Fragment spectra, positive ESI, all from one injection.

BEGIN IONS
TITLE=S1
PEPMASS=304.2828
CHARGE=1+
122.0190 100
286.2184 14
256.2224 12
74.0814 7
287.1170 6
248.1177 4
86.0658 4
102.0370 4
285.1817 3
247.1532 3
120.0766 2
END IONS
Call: Composition C17H38NO3+; not identified further. A better scan would help confirm this. Some main peaks are unassigned, so the spectrum may be mixed. Observed at 12.8 min.

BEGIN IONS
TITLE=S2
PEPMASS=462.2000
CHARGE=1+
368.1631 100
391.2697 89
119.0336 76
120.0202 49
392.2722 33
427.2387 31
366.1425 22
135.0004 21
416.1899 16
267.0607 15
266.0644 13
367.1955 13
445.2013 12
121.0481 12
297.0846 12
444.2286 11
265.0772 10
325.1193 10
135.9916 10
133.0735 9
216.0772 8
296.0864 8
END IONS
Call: Best ion formula, uncertain: C26H28N3O5+. Observed at 12.9 min.
Assigned peaks: 368.1631 C25H22NO2+ (loss of CH6N2O3); 366.1425 C20H20N3O4+ (loss of C6H8O); 325.1193 C21H15N3O+•; 297.0846 C16H13N2O4+ (loss of C10H15NO); 121.0481 C4H9O4+; 120.0202 C7H4O2+•; 119.0336 C4H7O4+

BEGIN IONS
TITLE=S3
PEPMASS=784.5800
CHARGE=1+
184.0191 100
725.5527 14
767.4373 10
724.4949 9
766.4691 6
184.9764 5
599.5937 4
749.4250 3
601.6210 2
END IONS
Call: Best ion formula, uncertain: C44H83NO8P+. Some main peaks are unassigned, so the spectrum may be mixed. Observed at 13.0 min.

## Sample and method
Organism or sample type: Homo sapiens
MS platform: LTQ Orbitrap Velos
Preparation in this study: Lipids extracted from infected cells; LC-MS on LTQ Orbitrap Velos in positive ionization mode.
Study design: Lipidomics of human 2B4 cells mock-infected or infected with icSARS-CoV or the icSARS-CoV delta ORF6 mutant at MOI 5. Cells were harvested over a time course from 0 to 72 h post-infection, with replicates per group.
Time: 36 h post-infection
Material: cells
Method: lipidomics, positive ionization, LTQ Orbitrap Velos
Dose: MOI 5
Treatment: icSARS-CoV infection
Strain: 2B4
Data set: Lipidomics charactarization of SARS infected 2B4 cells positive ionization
Tags: proteomics
